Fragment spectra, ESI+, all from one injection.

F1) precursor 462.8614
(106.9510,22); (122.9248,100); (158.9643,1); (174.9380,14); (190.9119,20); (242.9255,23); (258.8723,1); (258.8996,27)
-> Reads as inorganic or metal-containing ion. Estimated probability 0.80. It comes off at 1.8 min.

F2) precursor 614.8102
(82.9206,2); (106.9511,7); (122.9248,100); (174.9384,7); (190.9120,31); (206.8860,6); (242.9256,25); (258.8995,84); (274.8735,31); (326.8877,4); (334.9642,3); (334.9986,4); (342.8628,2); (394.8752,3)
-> Reads as inorganic or metal-containing ion. Estimated probability 0.80. It comes off at 1.8 min.

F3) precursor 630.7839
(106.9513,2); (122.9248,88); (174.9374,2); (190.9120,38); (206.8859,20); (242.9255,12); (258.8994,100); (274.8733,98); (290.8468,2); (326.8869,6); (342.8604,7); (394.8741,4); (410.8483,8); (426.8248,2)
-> Reads as inorganic or metal-containing ion. Estimated probability 0.80. It comes off at 1.8 min.

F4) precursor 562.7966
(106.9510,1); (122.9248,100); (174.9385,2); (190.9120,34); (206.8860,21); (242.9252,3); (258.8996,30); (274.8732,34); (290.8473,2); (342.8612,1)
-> Reads as inorganic or metal-containing ion. Estimated probability 0.80. It comes off at 1.8 min.

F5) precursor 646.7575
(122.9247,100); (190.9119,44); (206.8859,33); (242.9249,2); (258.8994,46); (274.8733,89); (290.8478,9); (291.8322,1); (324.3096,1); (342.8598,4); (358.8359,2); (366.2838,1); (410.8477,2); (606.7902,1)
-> Reads as inorganic or metal-containing ion. Estimated probability 0.80. It comes off at 1.8 min.

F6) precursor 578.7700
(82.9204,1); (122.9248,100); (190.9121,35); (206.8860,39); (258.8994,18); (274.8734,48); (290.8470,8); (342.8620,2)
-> Reads as inorganic or metal-containing ion. Estimated probability 0.80. It comes off at 1.8 min.

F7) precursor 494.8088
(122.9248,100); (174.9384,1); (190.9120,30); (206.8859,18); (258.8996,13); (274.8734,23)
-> Reads as inorganic or metal-containing ion. Estimated probability 0.80. It comes off at 1.8 min.

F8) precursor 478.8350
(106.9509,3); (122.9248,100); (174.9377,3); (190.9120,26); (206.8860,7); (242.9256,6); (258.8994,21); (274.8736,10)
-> Reads as inorganic or metal-containing ion. Estimated probability 0.80. It comes off at 1.8 min.

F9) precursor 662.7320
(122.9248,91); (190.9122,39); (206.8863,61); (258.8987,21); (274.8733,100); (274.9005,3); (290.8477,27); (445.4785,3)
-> Reads as inorganic or metal-containing ion. Estimated probability 0.80. It comes off at 1.8 min.

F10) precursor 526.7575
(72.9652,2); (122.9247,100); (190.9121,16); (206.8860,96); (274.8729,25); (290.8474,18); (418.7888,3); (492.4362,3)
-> Reads as inorganic or metal-containing ion. Estimated probability 0.80. It comes off at 1.8 min.

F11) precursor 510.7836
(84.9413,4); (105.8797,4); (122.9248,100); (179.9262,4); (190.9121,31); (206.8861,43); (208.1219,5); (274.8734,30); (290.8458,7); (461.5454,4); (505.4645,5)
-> Reads as inorganic or metal-containing ion. Estimated probability 0.80. It comes off at 1.8 min.

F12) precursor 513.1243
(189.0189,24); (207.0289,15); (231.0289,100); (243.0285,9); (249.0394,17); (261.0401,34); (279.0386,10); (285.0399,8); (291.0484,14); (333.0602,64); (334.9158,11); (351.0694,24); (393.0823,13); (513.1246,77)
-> Losses from the precursor: C6H12O6 to 333.0602, C12H20O10 to 189.0189. It comes off at 1.9 min.

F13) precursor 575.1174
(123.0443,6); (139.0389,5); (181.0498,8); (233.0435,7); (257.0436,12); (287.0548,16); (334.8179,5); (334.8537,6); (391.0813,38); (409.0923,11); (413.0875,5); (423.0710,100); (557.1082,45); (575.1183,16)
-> [M+H]+ of C30H22O12; a weak lead is O=C1Oc2cc(O)c3c(c2C12c1c(O)cc(O)cc1OC2c1ccc(O)c(O)c1)OC(c1ccc(O)c(O)c1)C(O)C3 or something close to it. Estimated probability 0.57. It comes off at 3.9 min.
Annotated peaks: 123.0443: C7H7O2+; 139.0389: C7H7O3+; 181.0498: C9H9O4+; 233.0435: C12H9O5+; 257.0436: C14H9O5+; 287.0548: C15H11O6+; 391.0813: C22H15O7+; 409.0923: C22H17O8+; 413.0875: C21H17O9+; 423.0710: C22H15O9+; 557.1082: C30H21O11+ (loss of H2O); 575.1183: precursor
Structure candidates for C30H22O12 [M+H]+, most likely first: O=C1Oc2cc(O)c3c(c2C12c1c(O)cc(O)cc1OC2c1ccc(O)c(O)c1)OC(c1ccc(O)c(O)c1)C(O)C3: 0.11; none of these: 0.89

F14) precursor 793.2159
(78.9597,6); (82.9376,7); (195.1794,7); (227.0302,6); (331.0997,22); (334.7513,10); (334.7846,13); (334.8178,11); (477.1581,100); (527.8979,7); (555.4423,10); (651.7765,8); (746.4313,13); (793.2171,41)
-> C34H42NaO20+; most likely C34H42O20 as [M+Na]+. No structure assigned. Likely class: Flavonoids. Estimated probability 0.84. It comes off at 4.3 min.
Annotated peaks: 331.0997: C12H20NaO9+; 477.1581: C18H30NaO13+; 793.2171: precursor
Structure candidates for C34H42O20 [M+Na]+, most likely first: COc1ccc(-c2oc3cc(O)cc(O)c3c(=O)c2OC2OC(COC3OC(C)C(O)C(O)C3O)C(O)C(O)C2OC2OC(C)C(O)C(O)C2O)cc1O: 0.16; COc1cc(-c2oc3cc(O)cc(O)c3c(=O)c2OC2OC(COC3OC(C)C(O)C(O)C3O)C(O)C(OC3OC(C)C(O)C(O)C3O)C2O)ccc1O: 0.09; COc1cc(O)c2c(=O)c(OC3OC(COC4OC(C)C(O)C(O)C4O)C(O)C(OC4OC(C)C(O)C(O)C4O)C3O)c(-c3ccc(O)c(O)c3)oc2c1: 0.08; COc1cc(-c2oc3cc(O)cc(O)c3c(=O)c2OC2OC(COC3OC(C)C(O)C(O)C3O)C(OC3OC(C)C(O)C(O)C3O)C(O)C2O)ccc1O: 0.07; COc1cc(-c2oc3cc(O)cc(O)c3c(=O)c2OC2OC(COC3OC(C)C(O)C(OC4OC(C)C(O)C(O)C4O)C3O)C(O)C(O)C2O)ccc1O: 0.05; none of these: 0.55

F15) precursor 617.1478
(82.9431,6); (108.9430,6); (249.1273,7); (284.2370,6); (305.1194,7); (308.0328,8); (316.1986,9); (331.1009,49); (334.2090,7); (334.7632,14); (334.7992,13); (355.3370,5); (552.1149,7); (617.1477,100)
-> [M+Na]+ of C27H30O15; a weak lead is kaempferol-3-O-rutinoside, CC1OC(OCC2OC(Oc3c(-c4ccc(O)cc4)oc4cc(O)cc(O)c4c3=O)C(O)C(O)C2O)C(O)C(O)C1O or something close to it. It comes off at 4.5 min.

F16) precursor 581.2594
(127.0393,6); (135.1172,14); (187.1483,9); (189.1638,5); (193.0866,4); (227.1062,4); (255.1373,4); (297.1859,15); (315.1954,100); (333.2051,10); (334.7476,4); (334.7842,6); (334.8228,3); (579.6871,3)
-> Ion formula probably C29H41O12+. Estimated probability 0.89. It comes off at 4.5 min.
Annotated peaks: 127.0393: C6H7O3+; 135.1172: C10H15+; 187.1483: C14H19+; 189.1638: C14H21+; 193.0866: C11H13O3+; 297.1859: C20H25O2+; 315.1954: C20H27O3+; 333.2051: C20H29O4+

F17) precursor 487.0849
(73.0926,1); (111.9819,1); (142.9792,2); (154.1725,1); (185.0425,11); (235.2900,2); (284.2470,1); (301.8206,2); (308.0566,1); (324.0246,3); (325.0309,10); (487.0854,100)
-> [M+Na]+ of C21H20O12; a weak lead is Isoquercitroside, O=c1c(OC2OC(C(O)CO)C(O)C2O)c(-c2ccc(O)c(O)c2)oc2cc(O)cc(O)c12 or something close to it. This scan alone may not settle the call. Estimated probability 0.57. It comes off at 4.6 min.
Annotated peaks: 185.0425: C6H10NaO5+; 324.0246: C15H9NaO7+•; 325.0309: C15H10NaO7+; 487.0854: precursor
Structure candidates for C21H20O12 [M+Na]+, most likely first: Isoquercitroside, O=c1c(OC2OC(C(O)CO)C(O)C2O)c(-c2ccc(O)c(O)c2)oc2cc(O)cc(O)c12: 0.40; O=c1c(OC2OC(CO)C(O)C(O)C2O)c(-c2ccc(O)c(O)c2)oc2c(O)ccc(O)c12: 0.04; O=c1c(OC2OC(O)C(O)C(O)C2CO)c(-c2ccc(O)c(O)c2)oc2cc(O)cc(O)c12: 0.03; O=c1c(OC2OC(C(O)CO)C(O)C2O)c(-c2ccc(O)cc2)oc2c(O)c(O)cc(O)c12: 0.03; O=c1c(OC2OC(CO)C(O)C(O)C2O)c(-c2ccc(O)c(O)c2)oc2ccc(O)c(O)c12: 0.03; none of these: 0.47

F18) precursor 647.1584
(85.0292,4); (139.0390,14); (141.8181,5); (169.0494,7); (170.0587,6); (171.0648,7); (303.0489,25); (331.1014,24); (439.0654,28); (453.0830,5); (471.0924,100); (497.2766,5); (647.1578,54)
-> C28H32NaO16+; most likely C28H32O16 as [M+Na]+. No structure assigned. Likely class: Flavonoids. Estimated probability 0.97. It comes off at 4.6 min.
Annotated peaks: 85.0292: C4H5O2+; 139.0390: C7H7O3+; 169.0494: C8H9O4+; 171.0648: C8H11O4+; 439.0654: C20H16NaO10+; 647.1578: precursor
Structure candidates for C28H32O16 [M+Na]+, most likely first: Isorhamnetin 3-O-neohesperidoside, COc1cc(-c2oc3cc(O)cc(O)c3c(=O)c2OC2OC(CO)C(O)C(O)C2OC2OC(C)C(O)C(O)C2O)ccc1O: 0.10; COc1cc(-c2oc3cc(OC4OC(COC5OC(C)C(O)C(O)C5O)C(O)C(O)C4O)cc(O)c3c(=O)c2O)ccc1O: 0.07; COc1cc(-c2oc3cc(O)cc(O)c3c(=O)c2OC2OC(CO)C(OC3OC(C)C(O)C(O)C3O)C(O)C2O)ccc1O: 0.04; isorhamnetin-3-O-rutinoside, COc1cc(-c2oc3cc(O)cc(O)c3c(=O)c2OC2OC(COC3OC(C)C(O)C(O)C3O)C(O)C(O)C2O)ccc1O: 0.03; none of these: 0.76

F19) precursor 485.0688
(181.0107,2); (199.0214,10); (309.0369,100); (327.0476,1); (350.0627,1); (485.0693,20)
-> [M+Na]+ of C21H18O12; a weak lead is Kaempferol 3-glucuronide, O=C(O)C1OC(Oc2c(-c3ccc(O)cc3)oc3cc(O)cc(O)c3c2=O)C(O)C(O)C1O or something close to it. Likely class: Flavonoids. Estimated probability 0.62. It comes off at 4.8 min.
Annotated peaks: 199.0214: C6H8NaO6+; 309.0369: C15H10NaO6+; 485.0693: precursor

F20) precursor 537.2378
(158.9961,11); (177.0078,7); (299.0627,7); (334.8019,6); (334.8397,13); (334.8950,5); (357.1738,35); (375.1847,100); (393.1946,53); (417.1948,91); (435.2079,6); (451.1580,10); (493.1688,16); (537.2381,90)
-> Losses from the precursor: C6H10O5 to 375.1847, C6H12O6 to 357.1738. It comes off at 5.0 min.

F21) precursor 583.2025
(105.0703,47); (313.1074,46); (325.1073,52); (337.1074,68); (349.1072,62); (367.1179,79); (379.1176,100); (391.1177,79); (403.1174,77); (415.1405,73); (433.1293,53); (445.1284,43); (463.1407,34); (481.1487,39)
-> Likely O=C(CCc1ccccc1)c1c(O)c(C2OC(CO)C(O)C(O)C2O)c(O)c(C2OC(CO)C(O)C(O)C2O)c1O (C27H34O14, [M+H]+). Some main peaks are unassigned, so the spectrum may be mixed. It comes off at 5.1 min.

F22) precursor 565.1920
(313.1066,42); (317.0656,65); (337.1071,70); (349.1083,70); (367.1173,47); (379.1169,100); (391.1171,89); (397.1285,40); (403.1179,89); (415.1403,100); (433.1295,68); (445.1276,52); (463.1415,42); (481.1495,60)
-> Ion formula C27H33O13+; adduct and structure open. Estimated probability 0.98. It comes off at 5.1 min.
Annotated peaks: 313.1066: C18H17O5+; 317.0656: C16H13O7+; 337.1071: C20H17O5+; 367.1173: C21H19O6+; 397.1285: C22H21O7+; 403.1179: C24H19O6+; 415.1403: C22H23O8+; 433.1295: C25H21O7+; 445.1276: C26H21O7+; 463.1415: C26H23O8+; 481.1495: C26H25O9+ (loss of CH8O4)
Structure candidates for C27H34O14 [M+H-H2O]+, most likely first: O=C(CCc1ccccc1)c1c(O)c(C2OC(CO)C(O)C(O)C2O)c(O)c(C2OC(CO)C(O)C(O)C2O)c1O: 0.20; none of these: 0.80

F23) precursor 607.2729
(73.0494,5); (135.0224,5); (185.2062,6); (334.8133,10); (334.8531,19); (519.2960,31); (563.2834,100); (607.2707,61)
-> Ion formula probably C29H44NaO12+. Estimated probability 0.85. It comes off at 5.2 min.
Annotated peaks: 563.2834: C28H44NaO10+ (loss of CO2); 607.2707: precursor

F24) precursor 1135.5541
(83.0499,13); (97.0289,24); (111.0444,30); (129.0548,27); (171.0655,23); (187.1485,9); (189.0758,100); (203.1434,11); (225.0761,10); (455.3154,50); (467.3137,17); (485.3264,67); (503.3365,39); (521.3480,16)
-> [M+H]+ of C54H86O25; a weak lead is CC(=O)OC1C(O)C(OC2C(OC(=O)C34CCC(C)(C)CC3C3=CCC5C6(C)CC(O)C(OC7OC(CO)C(O)C(O)C7O)C(CO)(CO)C6CCC5(C)C3(C)CC4O)OCC(O)C2O)OC(C)C1OC1OCC(O)C(O)C1O or something close to it. Likely class: Prenol lipids. Estimated probability 0.52. It comes off at 5.3 min.
Annotated peaks: 83.0499: C5H7O+; 97.0289: C5H5O2+; 111.0444: C6H7O2+; 129.0548: C6H9O3+; 171.0655: C8H11O4+; 187.1485: C14H19+; 189.0758: C8H13O5+; 203.1434: C14H19O+; 225.0761: C11H13O5+; 455.3154: C29H43O4+; 467.3137: C30H43O4+; 485.3264: C30H45O5+; 503.3365: C30H47O6+

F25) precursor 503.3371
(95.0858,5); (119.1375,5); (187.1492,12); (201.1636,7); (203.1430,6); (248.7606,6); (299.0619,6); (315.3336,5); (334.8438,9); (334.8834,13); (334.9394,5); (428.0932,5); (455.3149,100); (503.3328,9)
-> Ion formula probably C30H47O6+. Possibly formed in the source. Estimated probability 0.84. It comes off at 5.4 min.
Annotated peaks: 95.0858: C7H11+; 187.1492: C14H19+; 201.1636: C15H21+; 203.1430: C14H19O+; 455.3149: C29H43O4+ (loss of CH4O2); 503.3328: precursor

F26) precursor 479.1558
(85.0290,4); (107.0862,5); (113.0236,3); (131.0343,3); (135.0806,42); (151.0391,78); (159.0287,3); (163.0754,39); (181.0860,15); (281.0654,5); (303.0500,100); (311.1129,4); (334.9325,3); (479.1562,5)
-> Ion formula probably C23H27O11+. This scan alone may not settle the call. Estimated probability 0.79. It comes off at 5.7 min.
Annotated peaks: 85.0290: C4H5O2+; 107.0862: C8H11+; 135.0806: C9H11O+; 151.0391: C8H7O3+; 163.0754: C10H11O2+; 181.0860: C10H13O3+; 281.0654: C13H13O7+; 303.0500: C15H11O7+; 311.1129: C15H19O7+; 479.1562: precursor

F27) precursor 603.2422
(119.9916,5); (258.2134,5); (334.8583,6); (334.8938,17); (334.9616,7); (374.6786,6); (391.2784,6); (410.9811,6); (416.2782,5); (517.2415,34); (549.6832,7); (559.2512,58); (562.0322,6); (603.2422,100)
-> Ion formula probably C29H40NaO12+. Estimated probability 0.79. It comes off at 5.8 min.
Annotated peaks: 517.2415: C26H38NaO9+ (loss of C3H2O3); 559.2512: C28H40NaO10+ (loss of CO2); 603.2422: precursor

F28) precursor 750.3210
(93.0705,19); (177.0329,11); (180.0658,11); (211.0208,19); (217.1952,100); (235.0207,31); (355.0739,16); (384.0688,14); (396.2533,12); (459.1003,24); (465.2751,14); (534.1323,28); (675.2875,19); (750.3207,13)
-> Losses from the precursor: C2H5NO2 to 675.2875. Small ions: 93.0705 C7H9+. It comes off at 5.9 min.

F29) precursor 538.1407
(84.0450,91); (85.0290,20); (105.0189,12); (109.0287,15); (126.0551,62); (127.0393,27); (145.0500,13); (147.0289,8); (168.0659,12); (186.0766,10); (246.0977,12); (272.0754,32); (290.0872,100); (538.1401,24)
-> Ion formula probably C20H28NO16+. Estimated probability 0.75. It comes off at 6.1 min.
Annotated peaks: 84.0450: C4H6NO+; 85.0290: C4H5O2+; 105.0189: C3H5O4+; 109.0287: C6H5O2+; 126.0551: C6H8NO2+; 127.0393: C6H7O3+; 145.0500: C6H9O4+; 147.0289: C5H7O5+; 168.0659: C8H10NO3+; 186.0766: C8H12NO4+; 246.0977: C10H16NO6+; 272.0754: C11H14NO7+; 290.0872: C11H16NO8+; 538.1401: precursor

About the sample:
Source: Elettaria cardamomum
Mass spectrometer: Orbitrap Fusion
Material: leaf
Setting: botanical garden, adult live plants
Dataset: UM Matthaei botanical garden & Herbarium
